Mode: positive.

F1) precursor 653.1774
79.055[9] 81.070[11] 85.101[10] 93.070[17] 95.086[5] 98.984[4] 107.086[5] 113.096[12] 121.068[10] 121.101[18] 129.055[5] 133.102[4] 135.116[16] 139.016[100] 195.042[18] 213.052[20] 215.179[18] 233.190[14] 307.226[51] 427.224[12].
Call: Fragments with one fitting formula: 135.116 C10H15+, 121.101 C9H13+, 113.096 C7H13O+, 107.086 C8H11+, 95.086 C7H11+, 93.070 C7H9+, 85.101 C6H13+, 81.070 C6H9+, 79.055 C6H7+. RT 8.9 min.

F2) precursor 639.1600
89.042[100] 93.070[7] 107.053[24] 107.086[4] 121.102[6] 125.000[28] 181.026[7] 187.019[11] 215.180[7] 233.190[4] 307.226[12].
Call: Fragments with one fitting formula: 121.102 C9H13+, 93.070 C7H9+. RT 8.9 min.

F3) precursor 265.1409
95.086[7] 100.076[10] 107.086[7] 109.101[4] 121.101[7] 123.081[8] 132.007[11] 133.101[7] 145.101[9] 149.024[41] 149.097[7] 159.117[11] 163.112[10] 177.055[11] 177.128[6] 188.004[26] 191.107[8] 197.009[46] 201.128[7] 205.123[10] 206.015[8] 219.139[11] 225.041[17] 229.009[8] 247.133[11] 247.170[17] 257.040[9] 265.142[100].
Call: Fragments with one fitting formula: 123.081 C8H11O+, 121.101 C9H13+, 109.101 C8H13+, 107.086 C8H11+, 100.076 C5H10NO+, 95.086 C7H11+. RT 8.9 min.

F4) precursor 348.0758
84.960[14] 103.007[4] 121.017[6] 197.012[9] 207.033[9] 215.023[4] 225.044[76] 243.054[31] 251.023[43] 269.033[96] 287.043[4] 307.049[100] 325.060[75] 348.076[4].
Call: Reads as metal adduct ion. RT 9.0 min.

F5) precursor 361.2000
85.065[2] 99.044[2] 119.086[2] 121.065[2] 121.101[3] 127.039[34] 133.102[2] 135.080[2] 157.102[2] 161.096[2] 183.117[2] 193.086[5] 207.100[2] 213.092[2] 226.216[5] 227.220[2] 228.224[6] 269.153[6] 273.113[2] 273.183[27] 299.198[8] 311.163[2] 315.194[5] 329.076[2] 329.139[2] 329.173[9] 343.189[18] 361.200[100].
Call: The ion is C21H29O5+. This scan alone may not settle the call. RT 9.0 min.

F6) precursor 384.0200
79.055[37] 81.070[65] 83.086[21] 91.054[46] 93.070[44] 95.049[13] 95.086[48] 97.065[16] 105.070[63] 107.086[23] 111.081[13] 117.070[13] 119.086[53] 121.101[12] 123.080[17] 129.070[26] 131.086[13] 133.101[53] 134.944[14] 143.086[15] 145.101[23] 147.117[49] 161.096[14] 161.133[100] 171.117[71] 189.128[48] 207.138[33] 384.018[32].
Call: Fragments with one fitting formula: 171.117 C13H15+, 161.133 C12H17+, 147.117 C11H15+, 145.101 C11H13+, 143.086 C11H11+, 133.101 C10H13+, 131.086 C10H11+, 129.070 C10H9+, 121.101 C9H13+, 119.086 C9H11+, 117.070 C9H9+, 111.081 C7H11O+, 107.086 C8H11+, 105.070 C8H9+, 97.065 C6H9O+, 95.086 C7H11+, 95.049 C6H7O+, 93.070 C7H9+, 91.054 C7H7+, 83.086 C6H11+, 81.070 C6H9+, 79.055 C6H7+. Possible markers: 91.054 (benzyl or tropylium). RT 9.1 min.

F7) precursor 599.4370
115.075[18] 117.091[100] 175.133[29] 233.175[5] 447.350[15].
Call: [M+H]+ of C30H62O11; best candidate, uncertain: PPG (10), CC(O)COC(C)COC(C)COC(C)COC(C)COC(C)COC(C)COC(C)COC(C)COC(C)CO. Class: Organooxygen compounds. RT 9.1 min.
Possible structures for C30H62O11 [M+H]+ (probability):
- PPG (10), CC(O)COC(C)COC(C)COC(C)COC(C)COC(C)COC(C)COC(C)COC(C)COC(C)CO (50%)
- CC(O)COC(C)COC(C)COC(C)COC(C)COCC(C)OCC(C)OCC(C)OCC(C)OCC(C)O (9%)
- none of these (41%)
Peak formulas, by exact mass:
- 115.075 C6H11O2+
- 117.091 C6H13O2+
- 175.133 C9H19O3+
- 233.175 C12H25O4+

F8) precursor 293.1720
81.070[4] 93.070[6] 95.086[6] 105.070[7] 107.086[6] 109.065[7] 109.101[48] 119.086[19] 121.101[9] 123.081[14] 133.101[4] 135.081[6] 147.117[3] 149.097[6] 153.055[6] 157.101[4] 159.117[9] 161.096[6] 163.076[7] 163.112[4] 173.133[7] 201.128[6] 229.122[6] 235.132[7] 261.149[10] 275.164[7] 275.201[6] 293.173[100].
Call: Best ion formula, uncertain: C15H26NaO4+. The call may need more than this one scan. RT 9.1 min.
Peak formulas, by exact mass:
- 81.070 C6H9+
- 93.070 C7H9+
- 95.086 C7H11+
- 105.070 C8H9+
- 107.086 C8H11+
- 109.065 C7H9O+
- 109.101 C8H13+
- 119.086 C9H11+
- 121.101 C9H13+
- 123.081 C8H11O+
- 133.101 C10H13+
- 135.081 C9H11O+
- 147.117 C11H15+
- 149.097 C10H13O+
- 153.055 C8H9O3+
- 157.101 C12H13+
- 159.117 C12H15+
- 161.096 C11H13O+
- 163.112 C11H15O+
- 173.133 C13H17+
- 201.128 C14H17O+ (loss of CH9NaO3)
- 293.173 C15H26NaO4+ precursor

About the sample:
Sample origin: Pseudo-nitzschia delicatissima
Mass spectrometer: Q-Exactive
Extract: filtered (DOM)
Material: culture dissolved organic matter
Dataset: Pseudonitzschia Metabolomes
Tags: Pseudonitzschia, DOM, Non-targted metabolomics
